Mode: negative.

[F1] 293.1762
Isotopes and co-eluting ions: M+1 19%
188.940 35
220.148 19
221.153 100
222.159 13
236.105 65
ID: The ion is C17H25O4-. A better scan would help confirm this. Observed at 319 s.

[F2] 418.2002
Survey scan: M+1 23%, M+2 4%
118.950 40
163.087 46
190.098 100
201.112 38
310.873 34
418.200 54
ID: Ion C22H24N7O2-, likely [M-H]- of C22H25N7O2; structure open. A better scan would help confirm this. (p = 0.71). Observed at 319 s.
Assigned peaks: 418.200 precursor; 190.098 C10H12N3O-; 163.087 C9H11N2O-
Structure candidates for C22H25N7O2 [M-H]-, most likely first: Cn1cc(-c2[nH]c3cc(NC(=O)C(N)C4CCCCC4)cc4c3c2C=NNC4=O)cn1, p=0.28; something else, p=0.72

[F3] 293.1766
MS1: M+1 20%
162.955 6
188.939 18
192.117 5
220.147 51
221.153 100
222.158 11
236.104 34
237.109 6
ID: The ion is C17H25O4-. A better scan would help confirm this. Observed at 320 s.

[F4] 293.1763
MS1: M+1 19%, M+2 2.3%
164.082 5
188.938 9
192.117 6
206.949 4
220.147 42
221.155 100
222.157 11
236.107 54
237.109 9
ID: Ion C17H25O4-, likely [M-H]- of C17H26O4; structure open. A better scan would help confirm this. (p = 0.73). Observed at 322 s.
Assigned peaks: 221.155 C14H21O2- (loss of C3H4O2); 220.147 C14H20O2-•
Structure candidates for C17H26O4 [M-H]-, most likely first: 6-Gingerol, CCCCCC(O)CC(=O)CCc1ccc(O)c(OC)c1, p=0.27; Embelin, CCCCCCCC=CCCc1c(O)c(O)cc(O)c1O, p=0.05; something else, p=0.68

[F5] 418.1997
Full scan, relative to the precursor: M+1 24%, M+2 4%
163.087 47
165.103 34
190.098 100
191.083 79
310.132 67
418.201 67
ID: Ion C22H24N7O2-, likely [M-H]- of C22H25N7O2; structure open. A better scan would help confirm this. (p = 0.71). Observed at 322 s.
Assigned peaks: 418.201 precursor; 310.132 C16H16N5O2-; 191.083 C10H11N2O2-; 190.098 C10H12N3O-; 165.103 C9H13N2O-; 163.087 C7H9N5-•
Structure candidates for C22H25N7O2 [M-H]-, most likely first: Cn1cc(-c2[nH]c3cc(NC(=O)C(N)C4CCCCC4)cc4c3c2C=NNC4=O)cn1, p=0.28; something else, p=0.72

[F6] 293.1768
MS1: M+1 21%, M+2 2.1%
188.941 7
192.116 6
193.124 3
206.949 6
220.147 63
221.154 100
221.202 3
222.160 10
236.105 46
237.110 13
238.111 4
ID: [M-H]- of C17H26O4; a weak lead is CC(C)(C)C1=CC(O)(CCC(=O)O)C=C(C(C)(C)C)C1=O or something close to it. (p = 0.51). Observed at 323 s.
Assigned peaks: 236.105 C13H16O4-•; 221.154 C14H21O2- (loss of C3H4O2); 220.147 C14H20O2-•
Structure candidates for C17H26O4 [M-H]-, most likely first: CC(C)(C)C1=CC(O)(CCC(=O)O)C=C(C(C)(C)C)C1=O, p=0.43; 2-(3,5-ditert-butyl-4-hydroxyphenoxy)propanoic acid, CC(Oc1cc(C(C)(C)C)c(O)c(C(C)(C)C)c1)C(=O)O, p=0.10; something else, p=0.47

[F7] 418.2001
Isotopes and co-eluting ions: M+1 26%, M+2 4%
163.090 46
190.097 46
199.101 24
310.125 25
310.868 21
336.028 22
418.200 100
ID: Ion formula probably C22H24N7O2-. A better scan would help confirm this. Observed at 323 s.

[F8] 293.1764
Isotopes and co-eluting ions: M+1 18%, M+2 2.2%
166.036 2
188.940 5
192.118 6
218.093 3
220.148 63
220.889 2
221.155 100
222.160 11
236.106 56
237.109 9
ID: [M-H]- of C17H26O4; a weak lead is CC(C)(C)C1=CC(O)(CCC(=O)O)C=C(C(C)(C)C)C1=O or something close to it. (p = 0.51). Observed at 324 s.
Assigned peaks: 236.106 C13H16O4-•; 221.155 C14H21O2- (loss of C3H4O2); 220.148 C14H20O2-•
Structure candidates for C17H26O4 [M-H]-, most likely first: CC(C)(C)C1=CC(O)(CCC(=O)O)C=C(C(C)(C)C)C1=O, p=0.44; 2-(3,5-ditert-butyl-4-hydroxyphenoxy)propanoic acid, CC(Oc1cc(C(C)(C)C)c(O)c(C(C)(C)C)c1)C(=O)O, p=0.10; something else, p=0.46

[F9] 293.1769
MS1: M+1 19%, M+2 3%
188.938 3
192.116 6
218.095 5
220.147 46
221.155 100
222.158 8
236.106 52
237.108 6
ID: [M-H]- of C17H26O4; a weak lead is CC(C)(C)C1=CC(O)(CCC(=O)O)C=C(C(C)(C)C)C1=O or something close to it. (p = 0.51). Observed at 326 s.
Assigned peaks: 236.106 C13H16O4-•; 221.155 C14H21O2- (loss of C3H4O2); 220.147 C14H20O2-•
Structure candidates for C17H26O4 [M-H]-, most likely first: CC(C)(C)C1=CC(O)(CCC(=O)O)C=C(C(C)(C)C)C1=O, p=0.44; 2-(3,5-ditert-butyl-4-hydroxyphenoxy)propanoic acid, CC(Oc1cc(C(C)(C)C)c(O)c(C(C)(C)C)c1)C(=O)O, p=0.10; something else, p=0.46

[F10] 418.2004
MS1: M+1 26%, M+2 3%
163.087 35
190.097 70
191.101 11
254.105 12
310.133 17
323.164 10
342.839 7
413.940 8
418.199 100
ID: Ion C22H24N7O2-, likely [M-H]- of C22H25N7O2; structure open. (p = 0.72). Observed at 326 s.
Assigned peaks: 418.199 precursor; 254.105 C13H12N5O-; 190.097 C8H10N6-•; 163.087 C9H11N2O-

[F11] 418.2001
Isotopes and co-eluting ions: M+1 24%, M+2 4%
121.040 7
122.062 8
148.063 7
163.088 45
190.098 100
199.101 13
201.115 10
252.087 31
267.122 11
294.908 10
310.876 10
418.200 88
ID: Ion C22H24N7O2-, likely [M-H]- of C22H25N7O2; structure open. (p = 0.74). Observed at 327 s.
Assigned peaks: 418.200 precursor; 201.115 C11H13N4-; 199.101 C13H13NO-•; 190.098 C10H12N3O-; 163.088 C9H11N2O-; 148.063 C6H6N5-; 122.062 C7H8NO-

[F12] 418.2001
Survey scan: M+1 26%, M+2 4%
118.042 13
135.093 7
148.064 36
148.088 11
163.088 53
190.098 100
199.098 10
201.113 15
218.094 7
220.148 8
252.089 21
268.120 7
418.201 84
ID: Ion C22H24N7O2-, likely [M-H]- of C22H25N7O2; structure open. (p = 0.73). Observed at 330 s.
Assigned peaks: 418.201 precursor; 268.120 C14H14N5O-; 252.089 C13H10N5O-; 218.094 C11H12N3O2-; 199.098 C11H11N4-; 190.098 C10H12N3O-; 163.088 C9H11N2O-; 148.088 C8H10N3-; 148.064 C6H6N5-; 135.093 C8H11N2-; 118.042 C6H4N3-

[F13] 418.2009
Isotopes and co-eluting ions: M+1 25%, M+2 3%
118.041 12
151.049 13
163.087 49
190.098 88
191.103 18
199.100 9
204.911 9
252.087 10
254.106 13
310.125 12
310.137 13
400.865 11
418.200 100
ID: Ion C22H24N7O2-, likely [M-H]- of C22H25N7O2; structure open. (p = 0.73). Observed at 331 s.
Assigned peaks: 418.200 precursor; 254.106 C15H14N2O2-•; 199.100 C13H13NO-•; 190.098 C10H12N3O-; 163.087 C9H11N2O-; 118.041 C6H4N3-

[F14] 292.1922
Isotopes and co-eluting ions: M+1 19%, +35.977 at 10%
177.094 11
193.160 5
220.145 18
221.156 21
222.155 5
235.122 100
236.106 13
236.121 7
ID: Ranked ion formulas (unconfirmed): C17H26NO3-, score 0.66. The first would be C17H27NO3 as [M-H]-. Observed at 376 s.

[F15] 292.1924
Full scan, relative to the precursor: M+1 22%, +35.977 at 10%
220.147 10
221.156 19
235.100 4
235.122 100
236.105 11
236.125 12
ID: Ranked ion formulas (unconfirmed): C17H26NO3-, score 0.81. The first would be C17H27NO3 as [M-H]-. Observed at 378 s.

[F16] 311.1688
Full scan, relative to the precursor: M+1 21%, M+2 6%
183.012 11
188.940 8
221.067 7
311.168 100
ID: Ion formula probably C17H27O3S-. Observed at 413 s.

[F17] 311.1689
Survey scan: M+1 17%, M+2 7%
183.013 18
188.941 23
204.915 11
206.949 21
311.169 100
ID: Ion C17H27O3S-, likely [M-H]- of C17H28O3S; structure open. Observed at 415 s.

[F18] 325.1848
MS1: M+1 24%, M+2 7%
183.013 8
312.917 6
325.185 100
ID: Ion C18H29O3S-, likely [M-H]- of C18H30O3S; structure open. Likely class: Benzene and substituted derivatives. A better scan would help confirm this. (p = 0.93). Observed at 427 s.
Assigned peaks: 325.185 precursor; 183.013 C8H7O3S-
Structure candidates for C18H30O3S [M-H]-, most likely first: 4-dodecan-3-ylbenzenesulfonic acid, CCCCCCCCCC(CC)c1ccc(S(=O)(=O)O)cc1, p=0.16; 4-dodecan-6-ylbenzenesulfonic acid, CCCCCCC(CCCCC)c1ccc(S(=O)(=O)O)cc1, p=0.11; 4-dodecan-2-ylbenzenesulfonic acid, CCCCCCCCCCC(C)c1ccc(S(=O)(=O)O)cc1, p=0.06; Dodecylbenzenesulfonic acid, CCCCCCCCCCCCc1ccc(S(=O)(=O)O)cc1, p=0.05; something else, p=0.62

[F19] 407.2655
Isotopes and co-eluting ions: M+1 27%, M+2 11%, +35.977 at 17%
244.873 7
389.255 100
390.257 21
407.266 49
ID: Ion formula probably C20H39O8-. May be an in-source fragment. (p = 0.58). Observed at 488 s.
Assigned peaks: 407.266 precursor; 389.255 C20H37O7- (loss of H2O)

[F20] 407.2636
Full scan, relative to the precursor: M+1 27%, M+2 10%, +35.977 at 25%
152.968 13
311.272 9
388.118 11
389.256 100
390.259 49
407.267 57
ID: Ion formula probably C20H39O8-. A better scan would help confirm this. (p = 0.80). Observed at 496 s.
Assigned peaks: 407.267 precursor; 389.256 C20H37O7- (loss of H2O); 152.968 C2HO8-

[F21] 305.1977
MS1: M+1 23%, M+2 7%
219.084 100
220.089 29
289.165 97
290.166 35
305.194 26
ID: Ion formula probably C15H29O6-. A better scan would help confirm this. Much of the strong signal is not assigned to this ion. Observed at 499 s.

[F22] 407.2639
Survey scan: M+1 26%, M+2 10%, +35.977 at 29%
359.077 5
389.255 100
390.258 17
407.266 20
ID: Ion formula probably C20H39O8-. A better scan would help confirm this. (p = 0.80). Observed at 500 s.
Assigned peaks: 407.266 precursor; 389.255 C20H37O7- (loss of H2O)

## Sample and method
Acquired on: Bruker timsTOF
Run details: run type: blank
Dataset: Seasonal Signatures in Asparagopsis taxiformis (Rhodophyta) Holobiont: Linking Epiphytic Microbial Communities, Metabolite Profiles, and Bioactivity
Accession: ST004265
